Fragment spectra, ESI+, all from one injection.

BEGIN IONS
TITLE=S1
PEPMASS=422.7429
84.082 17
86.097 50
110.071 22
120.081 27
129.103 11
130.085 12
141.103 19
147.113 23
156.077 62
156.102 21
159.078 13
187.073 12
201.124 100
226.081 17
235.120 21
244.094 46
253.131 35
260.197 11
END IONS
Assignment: By mass alone: 156.102 C8H14NO2+, 147.113 C6H15N2O2+, 141.103 C7H13N2O+, 129.103 C6H13N2O+, 120.081 C8H10N+, 110.071 C5H8N3+, 86.097 C5H12N+, 84.082 C5H10N+. Elutes at 3.7 min.

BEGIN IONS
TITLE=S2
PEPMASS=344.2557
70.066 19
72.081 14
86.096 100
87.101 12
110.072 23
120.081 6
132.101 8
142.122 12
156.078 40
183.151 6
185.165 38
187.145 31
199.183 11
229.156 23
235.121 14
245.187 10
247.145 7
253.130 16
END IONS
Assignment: C17H34N3O4+; most likely C17H33N3O4 as [M+H]+. No structure assigned. A better scan would help confirm this. Elutes at 3.6 min.
Assigned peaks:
- m/z 245.187 C12H25N2O3+ (C5H9NO lost)
- m/z 229.156 C11H21N2O3+
- m/z 187.145 C9H19N2O2+
- m/z 185.165 C10H21N2O+
- m/z 120.081 C8H10N+
- m/z 110.072 C5H8N3+
- m/z 86.096 C5H12N+
- m/z 72.081 C4H10N+
- m/z 70.066 C4H8N+

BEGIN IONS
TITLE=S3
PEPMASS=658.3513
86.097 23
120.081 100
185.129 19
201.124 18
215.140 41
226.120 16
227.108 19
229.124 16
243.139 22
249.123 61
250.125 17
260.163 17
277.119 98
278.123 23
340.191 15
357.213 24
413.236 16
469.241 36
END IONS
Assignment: By mass alone: 120.081 C8H10N+, 86.097 C5H12N+. Elutes at 3.7 min.

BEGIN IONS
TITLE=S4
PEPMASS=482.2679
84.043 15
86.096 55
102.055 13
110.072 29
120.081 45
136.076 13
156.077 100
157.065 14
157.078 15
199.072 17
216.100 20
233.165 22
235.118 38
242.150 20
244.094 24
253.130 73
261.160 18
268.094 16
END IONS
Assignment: By mass alone: 156.077 C6H10N3O2+, 120.081 C8H10N+, 102.055 C4H8NO2+, 86.096 C5H12N+. Elutes at 3.7 min.

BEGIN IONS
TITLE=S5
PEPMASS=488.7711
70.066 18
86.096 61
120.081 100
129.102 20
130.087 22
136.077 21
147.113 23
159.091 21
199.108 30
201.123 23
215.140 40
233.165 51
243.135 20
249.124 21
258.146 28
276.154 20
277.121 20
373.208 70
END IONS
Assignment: By mass alone: 159.091 C10H11N2+, 120.081 C8H10N+, 86.096 C5H12N+. Elutes at 3.6 min.

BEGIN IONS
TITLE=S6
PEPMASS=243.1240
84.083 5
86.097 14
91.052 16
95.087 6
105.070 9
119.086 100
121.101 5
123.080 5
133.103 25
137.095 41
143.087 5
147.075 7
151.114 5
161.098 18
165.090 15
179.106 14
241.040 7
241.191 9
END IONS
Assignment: Ranked ion formulas (unconfirmed): C13H15N4O+, score 0.57. The first would be C13H14N4O as [M+H]+. If C13H15N4O+: fragments: 123.080 C8H11O+, 121.101 C9H13+, 119.086 C9H11+, 105.070 C8H9+, 95.087 C7H11+. Elutes at 3.5 min.

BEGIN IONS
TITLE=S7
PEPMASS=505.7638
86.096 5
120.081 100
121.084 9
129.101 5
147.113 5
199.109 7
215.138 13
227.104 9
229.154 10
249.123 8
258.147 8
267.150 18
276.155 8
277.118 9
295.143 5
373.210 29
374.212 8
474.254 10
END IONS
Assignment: By mass alone: 120.081 C8H10N+, 86.096 C5H12N+. Elutes at 3.7 min.

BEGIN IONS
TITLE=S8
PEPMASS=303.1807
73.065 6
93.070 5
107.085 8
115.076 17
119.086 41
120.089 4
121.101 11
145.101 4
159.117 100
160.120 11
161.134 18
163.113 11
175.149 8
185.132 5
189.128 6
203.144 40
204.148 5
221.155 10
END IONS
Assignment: C15H27O6+; most likely C15H26O6 as [M+H]+. No structure assigned. Elutes at 3.7 min.
Assigned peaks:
- m/z 221.155 C14H21O2+ (CH6O4 lost)
- m/z 203.144 C14H19O+
- m/z 189.128 C13H17O+
- m/z 185.132 C14H17+
- m/z 175.149 C13H19+
- m/z 161.134 C12H17+
- m/z 159.117 C12H15+
- m/z 145.101 C11H13+
- m/z 121.101 C9H13+
- m/z 119.086 C9H11+
- m/z 115.076 C6H11O2+
- m/z 107.085 C8H11+
- m/z 93.070 C7H9+
- m/z 73.065 C4H9O+

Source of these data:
Source: Mus musculus
Mass spectrometer: maXis
Study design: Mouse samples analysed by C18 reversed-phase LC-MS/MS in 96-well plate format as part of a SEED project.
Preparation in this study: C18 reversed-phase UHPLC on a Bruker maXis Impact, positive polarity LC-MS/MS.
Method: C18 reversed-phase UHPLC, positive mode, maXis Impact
Study: SEED - select analysis files
Tags: SEED
